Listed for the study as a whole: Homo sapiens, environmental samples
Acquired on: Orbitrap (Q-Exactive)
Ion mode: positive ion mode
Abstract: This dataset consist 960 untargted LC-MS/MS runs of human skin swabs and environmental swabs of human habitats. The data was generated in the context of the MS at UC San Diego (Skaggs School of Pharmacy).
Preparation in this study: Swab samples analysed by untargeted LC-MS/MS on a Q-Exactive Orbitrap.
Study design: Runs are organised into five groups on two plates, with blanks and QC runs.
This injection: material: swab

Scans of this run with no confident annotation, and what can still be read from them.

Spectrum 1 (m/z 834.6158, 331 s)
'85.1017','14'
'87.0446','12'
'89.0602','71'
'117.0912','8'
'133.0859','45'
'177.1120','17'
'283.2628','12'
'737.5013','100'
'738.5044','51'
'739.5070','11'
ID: Ion formula probably C41H88NO15+. This ion alone may not settle the call. (p = 0.70).
Peak formulas, by exact mass: 283.2628 = C18H35O2+ | 177.1120 = C8H17O4+ | 133.0859 = C6H13O3+ | 117.0912 = C6H13O2+ | 89.0602 = C4H9O2+ | 87.0446 = C4H7O2+ | 85.1017 = C6H13+

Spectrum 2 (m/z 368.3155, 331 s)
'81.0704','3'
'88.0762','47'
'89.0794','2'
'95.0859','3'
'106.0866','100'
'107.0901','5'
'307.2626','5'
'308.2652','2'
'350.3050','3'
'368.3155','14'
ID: Probably FA 18:2 amide of diethanolamine, C22H41NO3, as [M+H]+. (p = 0.70).
Peak formulas, by exact mass: 368.3155 = C22H42NO3+ precursor | 307.2626 = C20H35O2+ | 106.0866 = C4H12NO2+ | 88.0762 = C4H10NO+

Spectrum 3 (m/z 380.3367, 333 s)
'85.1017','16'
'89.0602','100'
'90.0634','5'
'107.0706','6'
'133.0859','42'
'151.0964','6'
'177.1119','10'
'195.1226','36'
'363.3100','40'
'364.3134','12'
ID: [M+NH4]+ of C20H42O5; probably 3,6,9,12-Tetraoxatetracosan-1-ol, CCCCCCCCCCCCOCCOCCOCCOCCO or a near isomer. Class: Organooxygen compounds. (p = 0.82).
Ranked candidates for C20H42O5 [M+NH4]+: 3,6,9,12-Tetraoxatetracosan-1-ol, CCCCCCCCCCCCOCCOCCOCCOCCO (0.82) | 2-[2-[2-[2-(3-methylundecoxy)ethoxy]ethoxy]ethoxy]ethanol, CCCCCCCCC(C)CCOCCOCCOCCOCCO (0.06) | something else (0.12)
Peak formulas, by exact mass: 363.3100 = C20H43O5+ | 195.1226 = C8H19O5+ | 151.0964 = C6H15O4+ | 107.0706 = C4H11O3+ | 85.1017 = C6H13+

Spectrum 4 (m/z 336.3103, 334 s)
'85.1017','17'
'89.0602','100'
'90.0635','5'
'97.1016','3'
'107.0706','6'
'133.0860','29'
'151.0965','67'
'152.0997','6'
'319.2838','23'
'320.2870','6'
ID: [M+NH4]+ of C18H38O4; probably Triethylene Glycol Monododecyl Ether, CCCCCCCCCCCCOCCOCCOCCO or a near isomer. Class: Organooxygen compounds. (p = 0.72).
Ranked candidates for C18H38O4 [M+NH4]+: Triethylene Glycol Monododecyl Ether, CCCCCCCCCCCCOCCOCCOCCO (0.72) | 2-[2-[2-(10-methylundecoxy)ethoxy]ethoxy]ethanol, CC(C)CCCCCCCCCOCCOCCOCCO (0.06) | 2-[2-[2-(3-methylundecoxy)ethoxy]ethoxy]ethanol, CCCCCCCCC(C)CCOCCOCCOCCO (0.05) | 2-[2-[2-(9-methylundecoxy)ethoxy]ethoxy]ethanol, CCC(C)CCCCCCCCOCCOCCOCCO (0.04) | 2-[2-[2-(5-methylundecoxy)ethoxy]ethoxy]ethanol, CCCCCCC(C)CCCCOCCOCCOCCO (0.03) | something else (0.10)
Peak formulas, by exact mass: 319.2838 = C18H39O4+ | 151.0965 = C6H15O4+ | 107.0706 = C4H11O3+ | 85.1017 = C6H13+

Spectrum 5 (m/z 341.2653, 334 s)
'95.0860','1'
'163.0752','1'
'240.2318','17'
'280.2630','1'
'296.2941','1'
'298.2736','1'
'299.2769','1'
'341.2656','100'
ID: The ion is C18H38NaO4+. This ion alone may not settle the call.

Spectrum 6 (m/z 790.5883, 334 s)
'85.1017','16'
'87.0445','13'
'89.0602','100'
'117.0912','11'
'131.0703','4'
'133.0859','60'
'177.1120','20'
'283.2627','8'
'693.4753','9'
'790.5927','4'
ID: C39H84NO14+; most likely C39H80O14 as [M+NH4]+. No structure assigned. (p = 0.83).
Ranked candidates for C39H80O14 [M+NH4]+: CCCCCCCCCCCCCOCCOCCOCCOCCOCCOCCOCCOCCOCCOCCOCCOCCOCCO (0.45) | CC(C)CCCCCCCCCCOCCOCCOCCOCCOCCOCCOCCOCCOCCOCCOCCOCCOCCO (0.05) | something else (0.50)
Peak formulas, by exact mass: 790.5927 = C39H84NO14+ precursor | 283.2627 = C18H35O2+ | 177.1120 = C8H17O4+ | 133.0859 = C6H13O3+ | 131.0703 = C6H11O3+ | 117.0912 = C6H13O2+ | 89.0602 = C4H9O2+ | 87.0445 = C4H7O2+ | 85.1017 = C6H13+

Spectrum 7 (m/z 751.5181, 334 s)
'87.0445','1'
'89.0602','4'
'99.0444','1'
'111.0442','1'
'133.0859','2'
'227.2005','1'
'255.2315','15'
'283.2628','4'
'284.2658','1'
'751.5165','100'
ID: C37H76NaO13+; most likely C37H76O13 as [M+Na]+. No structure assigned. This ion alone may not settle the call. (p = 0.72).
Peak formulas, by exact mass: 751.5165 = C37H76NaO13+ precursor | 283.2628 = C18H35O2+ | 255.2315 = C16H31O2+ | 227.2005 = C14H27O2+ | 133.0859 = C6H13O3+ | 111.0442 = C6H7O2+ | 99.0444 = C5H7O2+ | 89.0602 = C4H9O2+ | 87.0445 = C4H7O2+

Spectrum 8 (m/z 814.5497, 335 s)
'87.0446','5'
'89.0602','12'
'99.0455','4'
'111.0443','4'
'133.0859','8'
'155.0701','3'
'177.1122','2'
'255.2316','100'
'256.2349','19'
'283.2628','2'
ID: Ion formula probably C40H80NO15+. (p = 0.65).
Ranked candidates for C40H76O15 [M+NH4]+: CCCCCCCCCCCCCC(=O)OCCOCCOCCOCCOCCOCCOCCOCCOCCOCCOC(=O)CCCCC(=O)O (in silico) (0.16) | something else (0.84)
Peak formulas, by exact mass: 255.2316 = C16H31O2+ | 133.0859 = C6H13O3+ | 89.0602 = C4H9O2+ | 87.0446 = C4H7O2+
